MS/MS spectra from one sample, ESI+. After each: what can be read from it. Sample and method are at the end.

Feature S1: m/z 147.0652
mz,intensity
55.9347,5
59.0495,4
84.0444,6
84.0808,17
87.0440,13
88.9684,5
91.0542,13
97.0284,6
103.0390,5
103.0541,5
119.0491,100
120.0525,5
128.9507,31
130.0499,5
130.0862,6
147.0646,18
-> Losses from the precursor: C2H4O2 to 87.0440. By mass alone: 103.0390 C4H7O3+, 87.0440 C4H7O2+, 84.0808 C5H10N+, 84.0444 C4H6NO+. Formula: undetermined. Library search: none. Observed at 96 s.

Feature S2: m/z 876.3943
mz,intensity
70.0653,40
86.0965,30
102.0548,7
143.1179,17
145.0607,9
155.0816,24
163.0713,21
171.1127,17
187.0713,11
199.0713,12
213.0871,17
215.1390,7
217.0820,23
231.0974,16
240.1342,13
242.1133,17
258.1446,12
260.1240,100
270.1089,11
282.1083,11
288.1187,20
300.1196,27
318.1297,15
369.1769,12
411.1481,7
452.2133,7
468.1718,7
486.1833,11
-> By mass alone: 171.1127 C8H15N2O2+, 155.0816 C7H11N2O2+, 145.0607 C5H9N2O3+, 143.1179 C7H15N2O+, 102.0548 C4H8NO2+, 86.0965 C5H12N+, 70.0653 C4H8N+. Formula: undetermined. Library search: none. Observed at 150 s.

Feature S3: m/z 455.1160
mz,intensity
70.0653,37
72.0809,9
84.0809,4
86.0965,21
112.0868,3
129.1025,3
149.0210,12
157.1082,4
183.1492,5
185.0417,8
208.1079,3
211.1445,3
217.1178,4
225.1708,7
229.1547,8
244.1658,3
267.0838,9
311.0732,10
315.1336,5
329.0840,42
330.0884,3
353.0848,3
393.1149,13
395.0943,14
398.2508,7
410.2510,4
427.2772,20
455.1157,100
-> Losses from the precursor: C2H4O2 to 395.0943. By mass alone: 157.1082 C6H13N4O+, 129.1025 C6H13N2O+, 112.0868 C5H10N3+, 86.0965 C5H12N+, 84.0809 C5H10N+, 72.0809 C4H10N+, 70.0653 C4H8N+. Formula: undetermined. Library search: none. Observed at 172 s.

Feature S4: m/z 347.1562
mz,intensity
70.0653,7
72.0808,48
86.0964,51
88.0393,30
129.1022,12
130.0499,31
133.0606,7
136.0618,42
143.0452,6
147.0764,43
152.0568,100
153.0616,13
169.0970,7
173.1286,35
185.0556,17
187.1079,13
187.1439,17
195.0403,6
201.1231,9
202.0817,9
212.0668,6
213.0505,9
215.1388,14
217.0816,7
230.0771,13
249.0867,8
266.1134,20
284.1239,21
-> Likely formula C13H22N4O7 ([M+H]+, ion C13H23N4O7+). Observed at 94 s.

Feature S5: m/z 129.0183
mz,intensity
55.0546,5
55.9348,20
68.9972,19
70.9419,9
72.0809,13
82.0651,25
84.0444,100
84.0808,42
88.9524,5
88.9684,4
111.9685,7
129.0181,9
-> Losses from the precursor: C2H4O2 to 68.9972. Formula: undetermined. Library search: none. Observed at 79 s.

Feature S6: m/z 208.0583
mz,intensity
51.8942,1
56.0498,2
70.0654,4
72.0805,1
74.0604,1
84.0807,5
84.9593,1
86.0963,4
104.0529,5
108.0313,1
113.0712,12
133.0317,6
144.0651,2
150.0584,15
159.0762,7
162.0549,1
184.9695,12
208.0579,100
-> By mass alone: 144.0651 C6H10NO3+, 84.0807 C5H10N+, 74.0604 C3H8NO+, 72.0805 C4H10N+, 70.0654 C4H8N+, 56.0498 C3H6N+. Formula: undetermined. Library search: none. Observed at 68 s.

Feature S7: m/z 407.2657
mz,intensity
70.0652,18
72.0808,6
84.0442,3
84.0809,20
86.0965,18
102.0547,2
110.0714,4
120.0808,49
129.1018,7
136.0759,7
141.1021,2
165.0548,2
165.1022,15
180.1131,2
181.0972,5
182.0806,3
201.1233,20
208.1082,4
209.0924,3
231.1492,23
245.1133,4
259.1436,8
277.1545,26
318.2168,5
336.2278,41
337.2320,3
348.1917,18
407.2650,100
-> Losses from the precursor: C3H9N to 348.1917. By mass alone: 165.1022 C9H13N2O+, 136.0759 C8H10NO+, 120.0808 C8H10N+, 110.0714 C5H8N3+, 86.0965 C5H12N+, 84.0809 C5H10N+, 72.0808 C4H10N+, 70.0652 C4H8N+. Formula candidates: C21H35N4O4+ (97% of fragment height). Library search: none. Observed at 140 s.

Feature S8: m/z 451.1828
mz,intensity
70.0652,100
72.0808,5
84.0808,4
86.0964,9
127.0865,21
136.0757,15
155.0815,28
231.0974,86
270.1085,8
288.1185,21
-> Likely formula C20H26N4O8 ([M+H]+, ion C20H27N4O8+). Observed at 138 s.
Ranked candidates for C20H26N4O8 [M+H]+: NC(Cc1ccc(O)cc1)C(=O)NCC(=O)N1CCCC1C(=O)NC(CC(=O)O)C(=O)O (in silico), p=0.10; NCC(=O)NC(Cc1ccc(O)cc1)C(=O)N1CCCC1C(=O)NC(CC(=O)O)C(=O)O (in silico), p=0.05; other, p=0.85

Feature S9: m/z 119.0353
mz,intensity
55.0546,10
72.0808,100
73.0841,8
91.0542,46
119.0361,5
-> Ion formula probably C5H3N4+. Another ion of the same compound would help confirm this. Much of the strong signal is not assigned to this ion. Observed at 48 s.

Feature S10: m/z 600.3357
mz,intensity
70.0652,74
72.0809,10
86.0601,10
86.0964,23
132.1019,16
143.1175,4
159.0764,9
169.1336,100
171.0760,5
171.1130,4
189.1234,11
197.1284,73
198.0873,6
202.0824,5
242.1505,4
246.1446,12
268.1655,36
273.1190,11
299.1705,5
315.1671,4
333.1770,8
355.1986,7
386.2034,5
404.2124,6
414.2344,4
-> Ion formula probably C26H46N7O9+. Observed at 170 s.

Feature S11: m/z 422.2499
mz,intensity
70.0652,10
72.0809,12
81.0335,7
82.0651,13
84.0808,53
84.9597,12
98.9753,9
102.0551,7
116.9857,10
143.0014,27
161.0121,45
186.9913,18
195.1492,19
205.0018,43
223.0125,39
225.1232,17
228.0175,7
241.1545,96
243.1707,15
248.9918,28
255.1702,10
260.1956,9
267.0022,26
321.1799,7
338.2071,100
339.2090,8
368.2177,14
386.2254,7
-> Losses from the precursor: 3 H2O to 368.2177. Peaks explained: 338.2071 C17H28N3O4+, 241.1545 C12H21N2O3+, 195.1492 C11H19N2O+, 84.0808 C5H10N+. Ion formula probably C18H36N3O8+. Observed at 44 s.

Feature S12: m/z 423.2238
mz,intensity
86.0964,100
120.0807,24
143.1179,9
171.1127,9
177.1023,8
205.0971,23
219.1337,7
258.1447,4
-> Peaks explained: 205.0971 C11H13N2O2+, 143.1179 C7H15N2O+, 120.0807 C8H10N+, 86.0964 C5H12N+. Likely formula C20H30N4O6 ([M+H]+, ion C20H31N4O6+). Observed at 188 s.

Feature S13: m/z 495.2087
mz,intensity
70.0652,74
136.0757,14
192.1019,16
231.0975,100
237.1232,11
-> Ion formula probably C22H31N4O9+. Observed at 133 s.
Ranked candidates for C22H30N4O9 [M+H]+: CC(O)C(N)C(=O)NC(Cc1ccc(O)cc1)C(=O)N1CCCC1C(=O)NC(CC(=O)O)C(=O)O (in silico), p=0.08; CC(O)C(NC(=O)C(N)Cc1ccc(O)cc1)C(=O)N1CCCC1C(=O)NC(CC(=O)O)C(=O)O (in silico), p=0.04; other, p=0.88

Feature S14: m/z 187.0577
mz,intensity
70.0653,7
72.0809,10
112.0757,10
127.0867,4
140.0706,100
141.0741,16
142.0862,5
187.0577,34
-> Ion formula probably C6H12NaO5+. Another ion of the same compound would help confirm this. Much of the strong signal is not assigned to this ion. Observed at 95 s.

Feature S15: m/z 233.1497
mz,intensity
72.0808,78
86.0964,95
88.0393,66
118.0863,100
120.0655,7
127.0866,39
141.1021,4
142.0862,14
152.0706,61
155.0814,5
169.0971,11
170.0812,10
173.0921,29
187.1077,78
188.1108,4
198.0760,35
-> Losses from the precursor: C2H6O to 187.1077, C3H9NO2 to 142.0862. Fragment formulas: 118.0863 C5H12NO2+, 86.0964 C5H12N+, 72.0808 C4H10N+. Likely formula C10H20N2O4 ([M+H]+, ion C10H21N2O4+). Likely class: Carboxylic acids and derivatives. Observed at 85 s.

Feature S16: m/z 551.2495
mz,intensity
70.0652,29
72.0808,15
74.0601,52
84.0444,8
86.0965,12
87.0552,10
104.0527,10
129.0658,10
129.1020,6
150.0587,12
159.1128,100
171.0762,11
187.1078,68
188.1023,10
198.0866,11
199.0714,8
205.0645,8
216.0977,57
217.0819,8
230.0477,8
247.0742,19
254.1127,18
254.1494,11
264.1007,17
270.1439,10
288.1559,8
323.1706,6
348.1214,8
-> By mass alone: 171.0762 C7H11N2O3+, 159.1128 C7H15N2O2+, 129.0658 C5H9N2O2+, 87.0552 C3H7N2O+, 86.0965 C5H12N+, 74.0601 C3H8NO+, 72.0808 C4H10N+, 70.0652 C4H8N+. Formula candidates: C29H35N4O7+ (93% of fragment height). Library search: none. Observed at 156 s.

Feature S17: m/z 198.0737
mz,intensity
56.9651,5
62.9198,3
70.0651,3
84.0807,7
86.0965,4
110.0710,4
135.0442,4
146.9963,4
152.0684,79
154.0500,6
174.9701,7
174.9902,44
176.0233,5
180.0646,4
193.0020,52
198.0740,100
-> Losses from the precursor: CH2O2 to 152.0684. Ion formula C7H13NNaO4+; adduct and structure open. Another ion of the same compound would help confirm this. Observed at 74 s.

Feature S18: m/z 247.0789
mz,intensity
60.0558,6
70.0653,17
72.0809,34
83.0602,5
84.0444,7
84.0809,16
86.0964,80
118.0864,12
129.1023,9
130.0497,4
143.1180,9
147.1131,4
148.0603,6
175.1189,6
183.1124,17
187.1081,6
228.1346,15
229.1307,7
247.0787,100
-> By mass alone: 84.0809 C5H10N+, 84.0444 C4H6NO+, 83.0602 C4H7N2+, 72.0809 C4H10N+, 70.0653 C4H8N+. Formula: undetermined. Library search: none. Observed at 89 s.

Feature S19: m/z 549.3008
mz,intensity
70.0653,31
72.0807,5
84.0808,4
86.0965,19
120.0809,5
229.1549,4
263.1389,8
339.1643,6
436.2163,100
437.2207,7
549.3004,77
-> Ion formula probably C24H42N6NaO7+. Another ion of the same compound would help confirm this. Observed at 187 s.

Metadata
Source given for the study: Mammalia
MS platform: Q Exactive
Sample metadata: method: LC-MS/MS, Q Exactive, DDA; extract: 50% methanol; material: in vitro digested food
Data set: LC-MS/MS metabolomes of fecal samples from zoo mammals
Tags: Feces
MassIVE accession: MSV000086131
